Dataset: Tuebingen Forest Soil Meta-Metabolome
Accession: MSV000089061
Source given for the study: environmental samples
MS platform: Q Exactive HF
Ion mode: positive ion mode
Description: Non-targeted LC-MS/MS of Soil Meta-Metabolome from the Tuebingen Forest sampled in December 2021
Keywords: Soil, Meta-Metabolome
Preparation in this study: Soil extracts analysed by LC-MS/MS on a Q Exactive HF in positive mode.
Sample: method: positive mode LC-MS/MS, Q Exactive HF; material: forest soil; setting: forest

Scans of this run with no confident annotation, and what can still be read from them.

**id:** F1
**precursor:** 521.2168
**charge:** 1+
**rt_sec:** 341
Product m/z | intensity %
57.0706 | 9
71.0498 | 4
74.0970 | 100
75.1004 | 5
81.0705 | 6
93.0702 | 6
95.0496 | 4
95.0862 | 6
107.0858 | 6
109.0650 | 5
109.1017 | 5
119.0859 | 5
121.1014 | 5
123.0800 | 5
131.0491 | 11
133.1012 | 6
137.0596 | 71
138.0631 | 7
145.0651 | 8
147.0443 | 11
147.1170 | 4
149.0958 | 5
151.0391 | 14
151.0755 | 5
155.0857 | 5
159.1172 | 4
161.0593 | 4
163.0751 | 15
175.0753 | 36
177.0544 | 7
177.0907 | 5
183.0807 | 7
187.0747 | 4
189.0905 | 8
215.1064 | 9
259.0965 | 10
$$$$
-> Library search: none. Formula: undetermined. Fragments with one fitting formula: 151.0755 C9H11O2+, 119.0859 C9H11+, 109.1017 C8H13+, 107.0858 C8H11+, 93.0702 C7H9+, 74.0970 C4H12N+.

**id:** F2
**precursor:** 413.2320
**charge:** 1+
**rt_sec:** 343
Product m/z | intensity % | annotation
57.0706 | 12 | C4H9+
69.0703 | 7 | C5H9+
74.0970 | 100 | 
75.1001 | 6 | 
81.0705 | 14 | C6H9+
93.0703 | 12 | C7H9+
95.0860 | 12 | C7H11+
97.0650 | 8 | C6H9O+
105.0700 | 11 | C8H9+
107.0857 | 12 | C8H11+
109.0648 | 7 | C7H9O+
109.1013 | 10 | C8H13+
119.0860 | 9 | C9H11+
121.0648 | 6 | C8H9O+
121.1013 | 9 | 
123.0808 | 9 | C8H11O+
131.0859 | 8 | 
133.1009 | 11 | 
135.0797 | 7 | C9H11O+
135.1165 | 6 | 
145.1010 | 8 | 
147.0802 | 9 | C10H11O+
147.1167 | 8 | 
157.1013 | 8 | 
159.0795 | 6 | 
159.1169 | 10 | 
161.0955 | 6 | C11H13O+
171.1166 | 11 | 
173.0962 | 7 | C12H13O+
173.1319 | 7 | 
183.1158 | 6 | 
185.0950 | 6 | 
187.1122 | 8 | C13H15O+
199.1123 | 8 | C14H15O+
211.1104 | 6 | 
229.1221 | 10 | C15H17O2+ loss of C10H16O3
$$$$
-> Ion formula probably C25H33O5+.

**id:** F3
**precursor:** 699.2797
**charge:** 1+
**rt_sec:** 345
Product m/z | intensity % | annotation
57.0705 | 2 | 
74.0971 | 23 | 
81.0341 | 4 | 
103.0547 | 10 | C8H7+
109.0649 | 2 | 
125.0600 | 2 | 
131.0492 | 82 | C9H7O+
131.0856 | 2 | 
132.0524 | 8 | 
137.0597 | 100 | C8H9O2+
138.0632 | 8 | 
145.0651 | 2 | 
147.0440 | 6 | C9H7O2+
151.0390 | 57 | C8H7O3+
151.0752 | 6 | C9H11O2+
152.0424 | 6 | 
153.0549 | 6 | C8H9O3+
157.0647 | 4 | 
159.0802 | 3 | 
161.0598 | 3 | 
163.0754 | 28 | C10H11O2+
164.0788 | 4 | 
175.0753 | 18 | C11H11O2+
177.0540 | 2 | 
177.0910 | 3 | 
187.0753 | 8 | C12H11O2+
189.0910 | 8 | C12H13O2+
201.0911 | 3 | 
205.0854 | 6 | C12H13O3+
217.0860 | 3 | 
219.1014 | 10 | C13H15O3+
283.0971 | 2 | 
291.1014 | 3 | 
309.1117 | 3 | 
323.1299 | 4 | 
341.1382 | 2 | 
$$$$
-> Ion formula probably C40H43O11+.

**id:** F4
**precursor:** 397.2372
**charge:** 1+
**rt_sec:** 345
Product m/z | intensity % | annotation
69.0341 | 20 | C4H5O+
69.0705 | 16 | C5H9+
74.0970 | 100 | 
81.0705 | 18 | C6H9+
93.0703 | 28 | C7H9+
95.0859 | 21 | C7H11+
97.0651 | 20 | C6H9O+
105.0702 | 26 | C8H9+
107.0858 | 20 | C8H11+
119.0857 | 25 | C9H11+
121.1013 | 15 | 
123.0805 | 17 | C8H11O+
133.1012 | 43 | 
145.1013 | 20 | 
147.1169 | 15 | 
149.0960 | 18 | 
157.1010 | 16 | 
159.1168 | 20 | 
171.1168 | 17 | 
173.0961 | 20 | C12H13O+
175.1116 | 17 | C12H15O+
185.0960 | 15 | C13H13O+
187.1116 | 31 | C13H15O+
197.1321 | 17 | C15H17+
199.1120 | 23 | C14H15O+ loss of C11H18O3
213.1273 | 44 | C15H17O+ loss of C10H16O3
215.1430 | 19 | C15H19O+ loss of C10H14O3
237.1262 | 17 | 
249.1264 | 21 | 
251.1418 | 15 | 
263.1420 | 17 | 
277.1583 | 33 | C20H21O+ loss of C5H12O3
291.1730 | 17 | 
319.2052 | 15 | C23H27O+ loss of C2H6O3
361.2160 | 17 | C25H29O2+ loss of 2 H2O
397.2396 | 16 | C25H33O4+ (precursor)
$$$$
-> Ion formula probably C25H33O4+.
Possible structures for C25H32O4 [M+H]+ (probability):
Melengestrol acetate, C=C1CC2C3C=C(C)C4=CC(=O)CCC4(C)C3CCC2(C)C1(OC(C)=O)C(C)=O 35%
CC(=O)OC1(C(C)=O)C(C)CC2C3C=C(C)C4=CC(=O)C=CC4(C)C3CCC21C 4%
other 61%

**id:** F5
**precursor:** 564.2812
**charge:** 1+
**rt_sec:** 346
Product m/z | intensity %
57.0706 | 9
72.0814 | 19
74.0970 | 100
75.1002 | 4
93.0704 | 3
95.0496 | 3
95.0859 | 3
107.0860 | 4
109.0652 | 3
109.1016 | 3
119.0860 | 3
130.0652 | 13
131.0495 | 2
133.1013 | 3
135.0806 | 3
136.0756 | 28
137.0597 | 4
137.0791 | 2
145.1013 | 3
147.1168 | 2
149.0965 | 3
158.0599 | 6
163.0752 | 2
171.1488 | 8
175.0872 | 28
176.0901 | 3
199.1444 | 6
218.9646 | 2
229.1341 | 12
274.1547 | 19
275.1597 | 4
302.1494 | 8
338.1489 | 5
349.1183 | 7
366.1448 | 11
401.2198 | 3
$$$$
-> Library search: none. Formula: undetermined. Fragments with one fitting formula: 158.0599 C10H8NO+, 136.0756 C8H10NO+, 130.0652 C9H8N+. Commonly read as 136.0756 (tyrosine immonium), though other structures fit.

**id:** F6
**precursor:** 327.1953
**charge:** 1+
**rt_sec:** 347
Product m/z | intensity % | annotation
69.0705 | 29 | C5H9+
74.0970 | 25 | 
81.0703 | 25 | C6H9+
93.0705 | 15 | C7H9+
95.0859 | 23 | C7H11+
105.0702 | 18 | C8H9+
107.0859 | 22 | C8H11+
109.1017 | 16 | C8H13+
119.0853 | 16 | C9H11+
131.0493 | 15 | C9H7O+ loss of C12H20O2
133.0284 | 27 | C8H5O2+ loss of C13H22O
133.0646 | 30 | C9H9O+ loss of C12H18O2
133.1014 | 14 | 
135.0807 | 17 | C9H11O+ loss of C12H16O2
137.0597 | 100 | C8H9O2+ loss of C13H18O
145.0647 | 37 | C10H9O+ loss of C11H18O2
145.1008 | 19 | 
147.0807 | 21 | C10H11O+ loss of C11H16O2
159.0801 | 13 | C11H11O+ loss of C10H16O2
159.1157 | 14 | 
161.0598 | 15 | C10H9O2+ loss of C11H18O
161.0961 | 18 | C11H13O+ loss of C10H14O2
163.0753 | 49 | C10H11O2+ loss of C11H16O
175.0755 | 19 | C11H11O2+ loss of C10H16O
185.0959 | 13 | C13H13O+ loss of C8H14O2
187.1116 | 16 | C13H15O+ loss of C8H12O2
211.1117 | 78 | C15H15O+ loss of C6H12O2
212.1165 | 13 | 
251.1799 | 13 | C19H23+ loss of C2H4O3
252.1512 | 37 | C18H20O+•
267.1741 | 57 | C19H23O+ loss of C2H4O2
268.1765 | 14 | 
269.1892 | 14 | 
283.1682 | 18 | 
312.1033 | 13 | 
327.1943 | 35 | C21H27O3+ (precursor)
$$$$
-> Ion formula probably C21H27O3+.

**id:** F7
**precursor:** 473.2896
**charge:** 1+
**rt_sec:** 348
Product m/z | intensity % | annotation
57.0706 | 12 | C4H9+
69.0706 | 10 | C5H9+
74.0970 | 100 | 
79.0547 | 8 | C6H7+
81.0703 | 23 | C6H9+
93.0703 | 14 | C7H9+
95.0860 | 18 | C7H11+
97.0650 | 9 | C6H9O+
105.0701 | 10 | C8H9+
107.0494 | 17 | C7H7O+
107.0859 | 18 | C8H11+
109.0652 | 10 | C7H9O+
109.1016 | 17 | C8H13+
119.0855 | 14 | C9H11+
121.1013 | 17 | 
123.0804 | 8 | C8H11O+
123.1167 | 9 | 
131.0859 | 9 | 
133.1012 | 13 | 
135.0803 | 8 | C9H11O+
135.1170 | 12 | 
137.0598 | 44 | C8H9O2+
137.0958 | 8 | C9H13O+
145.1008 | 10 | 
147.1165 | 9 | 
149.0964 | 10 | 
151.0752 | 25 | C9H11O2+
157.1011 | 10 | 
159.1176 | 9 | 
163.0753 | 16 | C10H11O2+
171.1166 | 7 | 
173.0956 | 9 | C12H13O+
173.1328 | 9 | 
175.0756 | 8 | C11H11O2+
227.1423 | 8 | C16H19O+
409.2749 | 9 | C27H37O3+ loss of CH2O2 + H2O
$$$$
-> Ion formula probably C28H41O6+.

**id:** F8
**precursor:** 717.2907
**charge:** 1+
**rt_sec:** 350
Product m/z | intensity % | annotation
57.0705 | 4 | C4H9+
74.0970 | 33 | 
81.0339 | 5 | C5H5O+
107.0859 | 4 | 
131.0490 | 7 | C9H7O+
131.0855 | 4 | 
137.0597 | 100 | C8H9O2+
138.0633 | 10 | 
145.0648 | 4 | 
147.0441 | 40 | C9H7O2+
151.0391 | 13 | C8H7O3+
151.0751 | 6 | C9H11O2+
157.0645 | 6 | C11H9O+
159.0799 | 7 | C11H11O+
163.0751 | 8 | C10H11O2+
174.0675 | 4 | 
175.0753 | 29 | C11H11O2+
176.0780 | 6 | 
177.0532 | 4 | 
177.0902 | 5 | 
187.0750 | 12 | C12H11O2+
189.0908 | 22 | C12H13O2+
190.0949 | 4 | 
201.0903 | 8 | C13H13O2+
205.0856 | 7 | C12H13O3+
217.0858 | 5 | C13H13O3+
219.1013 | 46 | C13H15O3+
220.1056 | 7 | 
241.0849 | 5 | 
269.0799 | 6 | 
339.1228 | 4 | C20H19O5+
385.1978 | 4 | 
486.1700 | 7 | 
487.1689 | 5 | 
575.2249 | 12 | 
576.2289 | 5 | 
$$$$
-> Ion C40H45O12+, likely [M+H]+ of C40H44O12; structure open.

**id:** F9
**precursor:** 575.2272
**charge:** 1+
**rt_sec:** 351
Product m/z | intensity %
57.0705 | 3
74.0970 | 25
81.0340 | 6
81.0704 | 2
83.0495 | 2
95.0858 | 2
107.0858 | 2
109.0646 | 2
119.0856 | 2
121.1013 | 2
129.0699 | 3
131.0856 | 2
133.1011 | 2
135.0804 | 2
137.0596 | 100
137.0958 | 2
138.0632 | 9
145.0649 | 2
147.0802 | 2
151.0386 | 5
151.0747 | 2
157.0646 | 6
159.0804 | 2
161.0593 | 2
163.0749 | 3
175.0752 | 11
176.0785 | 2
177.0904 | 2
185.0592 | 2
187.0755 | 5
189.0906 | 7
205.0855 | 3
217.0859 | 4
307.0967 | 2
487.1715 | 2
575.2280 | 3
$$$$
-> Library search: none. Formula: undetermined. Fragments with one fitting formula: 157.0646 C11H9O+, 81.0340 C5H5O+.

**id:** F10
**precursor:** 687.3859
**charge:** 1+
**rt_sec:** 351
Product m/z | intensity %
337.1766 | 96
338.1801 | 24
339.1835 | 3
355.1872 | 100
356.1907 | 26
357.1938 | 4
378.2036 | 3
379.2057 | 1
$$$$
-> The ion is C40H56NaO8+.

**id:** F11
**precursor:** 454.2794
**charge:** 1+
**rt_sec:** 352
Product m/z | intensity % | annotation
56.0501 | 3 | 
57.0705 | 3 | 
69.0704 | 4 | 
74.0970 | 31 | C4H12N+
81.0703 | 7 | C6H9+
93.0702 | 6 | C7H9+
95.0858 | 8 | C7H11+
104.0709 | 19 | C4H10NO2+
105.0700 | 4 | C8H9+
107.0857 | 8 | C8H11+
109.0651 | 4 | 
109.1015 | 6 | C8H13+
119.0854 | 6 | C9H11+
121.0648 | 3 | 
121.1014 | 6 | 
122.0813 | 100 | C4H12NO3+
123.0836 | 4 | 
123.1170 | 4 | 
131.0857 | 4 | 
133.1016 | 5 | 
135.0807 | 3 | 
135.1169 | 5 | 
137.0596 | 4 | 
145.1013 | 6 | 
147.1169 | 4 | 
149.0961 | 4 | 
159.1168 | 5 | 
161.0961 | 3 | 
161.1324 | 3 | 
169.1012 | 3 | 
171.1160 | 4 | 
173.0963 | 3 | 
175.1117 | 3 | 
213.1278 | 5 | C15H17O+
297.1843 | 4 | 
301.1436 | 4 | 
$$$$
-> Ion formula probably C24H40NO7+.

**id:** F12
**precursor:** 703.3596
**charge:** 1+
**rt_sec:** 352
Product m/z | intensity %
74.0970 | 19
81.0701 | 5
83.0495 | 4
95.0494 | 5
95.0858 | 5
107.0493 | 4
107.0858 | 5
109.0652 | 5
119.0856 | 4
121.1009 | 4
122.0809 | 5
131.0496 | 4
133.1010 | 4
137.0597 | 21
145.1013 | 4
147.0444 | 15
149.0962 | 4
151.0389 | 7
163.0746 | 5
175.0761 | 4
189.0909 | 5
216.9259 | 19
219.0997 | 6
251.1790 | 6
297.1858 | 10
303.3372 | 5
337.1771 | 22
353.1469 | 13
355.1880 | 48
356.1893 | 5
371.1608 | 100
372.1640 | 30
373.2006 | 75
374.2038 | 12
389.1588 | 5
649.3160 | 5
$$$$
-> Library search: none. Formula: undetermined. Fragments with one fitting formula: 122.0809 C4H12NO3+, 107.0858 C8H11+, 95.0858 C7H11+, 95.0494 C6H7O+, 74.0970 C4H12N+.

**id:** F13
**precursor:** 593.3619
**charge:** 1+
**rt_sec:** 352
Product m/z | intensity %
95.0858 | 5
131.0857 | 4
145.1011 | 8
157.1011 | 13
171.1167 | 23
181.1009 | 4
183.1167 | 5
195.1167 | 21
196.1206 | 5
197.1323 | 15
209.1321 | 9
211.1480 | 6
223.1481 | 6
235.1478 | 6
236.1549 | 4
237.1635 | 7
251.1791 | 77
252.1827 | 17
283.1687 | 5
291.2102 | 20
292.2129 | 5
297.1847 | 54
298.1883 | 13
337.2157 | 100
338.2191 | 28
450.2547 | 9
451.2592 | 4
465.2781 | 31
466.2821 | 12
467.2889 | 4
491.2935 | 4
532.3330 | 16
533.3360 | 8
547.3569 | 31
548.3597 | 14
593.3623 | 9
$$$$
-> Possibly a dimer of the ion at 297.1847. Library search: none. Formula: undetermined. Precursor loses CH2O2 to 547.3569.

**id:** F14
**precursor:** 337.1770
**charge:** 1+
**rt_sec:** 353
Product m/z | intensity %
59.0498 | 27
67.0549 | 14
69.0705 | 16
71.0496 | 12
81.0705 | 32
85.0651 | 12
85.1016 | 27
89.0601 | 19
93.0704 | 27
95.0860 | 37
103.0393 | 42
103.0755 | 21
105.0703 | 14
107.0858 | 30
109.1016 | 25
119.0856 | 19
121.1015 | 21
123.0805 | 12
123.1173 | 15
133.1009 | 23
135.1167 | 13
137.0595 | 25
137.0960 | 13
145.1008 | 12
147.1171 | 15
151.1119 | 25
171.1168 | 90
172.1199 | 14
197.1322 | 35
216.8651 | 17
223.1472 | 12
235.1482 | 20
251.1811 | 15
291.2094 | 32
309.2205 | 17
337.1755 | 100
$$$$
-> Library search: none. Ranked ion formulas (unconfirmed): C15H30O6P+, score 0.29; C20H26NaO3+, score 0.12. Fragments with one fitting formula: 151.1119 C10H15O+, 137.0960 C9H13O+, 123.0805 C8H11O+, 119.0856 C9H11+, 109.1016 C8H13+, 107.0858 C8H11+, 105.0703 C8H9+, 103.0755 C5H11O2+, 103.0393 C4H7O3+, 95.0860 C7H11+, 93.0704 C7H9+, 89.0601 C4H9O2+, 85.1016 C6H13+, 85.0651 C5H9O+, 71.0496 C4H7O+. Commonly read as 89.0601 (polyethylene glycol unit), though other structures fit.

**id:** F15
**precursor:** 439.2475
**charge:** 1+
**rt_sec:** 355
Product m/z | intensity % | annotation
57.0705 | 10 | C4H9+
74.0970 | 100 | 
79.0546 | 7 | C6H7+
81.0703 | 13 | C6H9+
93.0703 | 12 | C7H9+
95.0859 | 18 | C7H11+
105.0701 | 11 | C8H9+
107.0858 | 25 | C8H11+
109.1014 | 21 | C8H13+
119.0858 | 9 | C9H11+
121.1013 | 34 | 
123.1167 | 7 | 
131.0855 | 44 | 
133.1011 | 19 | 
135.1167 | 10 | 
139.1108 | 6 | 
143.0853 | 9 | C11H11+
145.1011 | 21 | 
147.1167 | 19 | 
153.0547 | 21 | C8H9O3+
157.1010 | 12 | 
159.1169 | 13 | 
161.1324 | 9 | C12H17+
171.1167 | 26 | 
173.1328 | 11 | 
177.0540 | 10 | C10H9O3+
181.0856 | 8 | C10H13O3+
183.1167 | 9 | C14H15+
185.1319 | 8 | C14H17+
193.1206 | 7 | 
197.1322 | 10 | C15H17+
211.1480 | 8 | C16H19+
253.1946 | 19 | C19H25+ loss of C8H10O5
299.1997 | 23 | 
323.1274 | 8 | C20H19O4+ loss of C7H16O
393.2416 | 10 | 
$$$$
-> Ion formula probably C27H35O5+.
